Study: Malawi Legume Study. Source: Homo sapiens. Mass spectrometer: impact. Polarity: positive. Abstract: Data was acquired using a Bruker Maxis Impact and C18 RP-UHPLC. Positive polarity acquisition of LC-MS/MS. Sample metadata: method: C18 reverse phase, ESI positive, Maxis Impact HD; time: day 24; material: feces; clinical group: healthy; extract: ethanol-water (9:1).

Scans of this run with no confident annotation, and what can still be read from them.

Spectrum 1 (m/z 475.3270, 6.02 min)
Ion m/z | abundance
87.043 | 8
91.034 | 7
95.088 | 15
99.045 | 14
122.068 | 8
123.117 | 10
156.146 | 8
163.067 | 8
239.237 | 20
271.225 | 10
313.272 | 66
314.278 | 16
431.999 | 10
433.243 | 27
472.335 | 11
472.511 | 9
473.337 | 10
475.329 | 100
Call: Best ion formula, uncertain: C25H47O8+.

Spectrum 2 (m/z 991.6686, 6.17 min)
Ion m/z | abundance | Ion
104.090 | 7 | 
104.108 | 13 | C5H14NO+
184.073 | 34 | C5H15NO4P+
185.077 | 15 | 
332.071 | 7 | 
467.121 | 6 | 
475.207 | 7 | 
478.327 | 18 | 
496.344 | 100 | 
497.344 | 20 | 
518.326 | 27 | 
539.959 | 8 | 
540.613 | 9 | 
566.246 | 7 | C21H46NO12P2+
887.219 | 8 | 
891.194 | 8 | 
924.991 | 8 | 
991.669 | 71 | precursor
Call: The ion is C48H101N2O14P2+. A better scan would help confirm this. Confidence 0.95.

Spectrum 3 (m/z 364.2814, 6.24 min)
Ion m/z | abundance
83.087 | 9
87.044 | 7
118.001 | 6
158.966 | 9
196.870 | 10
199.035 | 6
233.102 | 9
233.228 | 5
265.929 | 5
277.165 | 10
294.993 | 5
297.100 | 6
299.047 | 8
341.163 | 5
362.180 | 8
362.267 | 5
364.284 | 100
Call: The ion is C20H39NNaO3+. Another ion of the same compound would help confirm this.

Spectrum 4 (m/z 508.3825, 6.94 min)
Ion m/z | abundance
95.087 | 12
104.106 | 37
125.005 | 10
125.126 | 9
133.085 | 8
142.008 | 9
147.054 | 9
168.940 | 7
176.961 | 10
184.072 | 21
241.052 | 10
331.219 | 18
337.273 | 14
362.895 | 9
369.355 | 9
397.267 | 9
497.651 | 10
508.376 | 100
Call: Small ions: 104.106 C5H14NO+, 95.087 C7H11+. Possible markers: 104.106 (choline).

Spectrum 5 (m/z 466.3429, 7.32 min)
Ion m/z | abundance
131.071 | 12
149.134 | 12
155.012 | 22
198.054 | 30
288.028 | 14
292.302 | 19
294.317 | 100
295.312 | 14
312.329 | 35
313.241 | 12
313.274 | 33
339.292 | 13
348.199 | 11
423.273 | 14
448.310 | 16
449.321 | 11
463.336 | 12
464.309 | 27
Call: Best ion formula, uncertain: C29H44N3O2+.

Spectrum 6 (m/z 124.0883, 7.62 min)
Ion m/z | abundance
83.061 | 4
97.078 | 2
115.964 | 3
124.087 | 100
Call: The ion is C6H10N3+.

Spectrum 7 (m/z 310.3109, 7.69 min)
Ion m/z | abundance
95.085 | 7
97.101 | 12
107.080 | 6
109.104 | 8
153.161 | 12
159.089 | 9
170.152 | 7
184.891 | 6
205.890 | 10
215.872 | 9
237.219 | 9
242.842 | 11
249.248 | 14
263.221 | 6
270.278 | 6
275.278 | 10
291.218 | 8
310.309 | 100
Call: Likely formula C20H39NO ([M+H]+, ion C20H40NO+).

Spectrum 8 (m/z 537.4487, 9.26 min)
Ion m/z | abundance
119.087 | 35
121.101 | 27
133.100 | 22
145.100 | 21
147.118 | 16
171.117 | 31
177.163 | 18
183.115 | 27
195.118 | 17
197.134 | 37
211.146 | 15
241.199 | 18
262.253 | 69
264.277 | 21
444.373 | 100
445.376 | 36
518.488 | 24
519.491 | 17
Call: Small ions: 171.117 C13H15+, 147.118 C11H15+, 121.101 C9H13+.

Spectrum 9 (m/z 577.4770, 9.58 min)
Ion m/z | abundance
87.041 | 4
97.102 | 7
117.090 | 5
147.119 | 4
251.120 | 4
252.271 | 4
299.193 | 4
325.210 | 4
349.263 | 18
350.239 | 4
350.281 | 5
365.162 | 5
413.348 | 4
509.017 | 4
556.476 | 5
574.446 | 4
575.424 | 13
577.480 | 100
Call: Best ion formula, uncertain: C34H66NaO5+. Another ion of the same compound would help confirm this.

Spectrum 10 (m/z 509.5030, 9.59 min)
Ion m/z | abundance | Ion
88.973 | 8 | 
183.100 | 8 | 
211.177 | 9 | 
226.211 | 15 | 
253.263 | 14 | C16H33N2+
254.249 | 100 | C16H32NO+
265.243 | 8 | 
271.274 | 10 | C16H35N2O+
279.002 | 8 | 
282.281 | 83 | C18H36NO+
283.281 | 23 | 
293.251 | 10 | 
299.299 | 9 | 
306.893 | 10 | 
310.840 | 8 | 
372.982 | 8 | 
448.284 | 8 | 
509.506 | 87 | precursor
Call: Tentatively N-[2-(tetradecanoylamino)ethyl]hexadecanamide, CCCCCCCCCCCCCCCC(=O)NCCNC(=O)CCCCCCCCCCCCC or a related isomer (C32H64N2O2, [M+H]+). A better scan would help confirm this. Confidence 0.63.
Candidates for C32H64N2O2 [M+H]+, with the chance of each: N-[2-(tetradecanoylamino)ethyl]hexadecanamide, CCCCCCCCCCCCCCCC(=O)NCCNC(=O)CCCCCCCCCCCCC: 0.63 | other: 0.37

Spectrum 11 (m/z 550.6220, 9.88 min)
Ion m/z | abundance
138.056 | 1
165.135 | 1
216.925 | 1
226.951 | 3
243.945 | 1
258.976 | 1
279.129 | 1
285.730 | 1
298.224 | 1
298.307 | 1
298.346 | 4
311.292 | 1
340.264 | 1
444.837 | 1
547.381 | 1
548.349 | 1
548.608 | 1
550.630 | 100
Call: Small ions: 138.056 C7H8NO2+.

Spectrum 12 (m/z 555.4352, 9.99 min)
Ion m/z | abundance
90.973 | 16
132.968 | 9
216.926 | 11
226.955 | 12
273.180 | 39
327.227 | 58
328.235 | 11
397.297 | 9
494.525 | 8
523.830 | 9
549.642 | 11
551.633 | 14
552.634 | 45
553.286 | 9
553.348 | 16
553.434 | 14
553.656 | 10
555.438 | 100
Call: Unknown.

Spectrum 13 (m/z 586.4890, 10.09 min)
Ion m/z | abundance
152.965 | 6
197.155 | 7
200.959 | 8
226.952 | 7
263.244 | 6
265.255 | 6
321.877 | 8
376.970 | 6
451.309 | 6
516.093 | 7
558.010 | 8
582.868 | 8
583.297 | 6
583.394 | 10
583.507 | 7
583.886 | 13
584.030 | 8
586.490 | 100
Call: Best ion formula, uncertain: C36H66NaO4+. The selected precursor is its M+1 isotope peak.
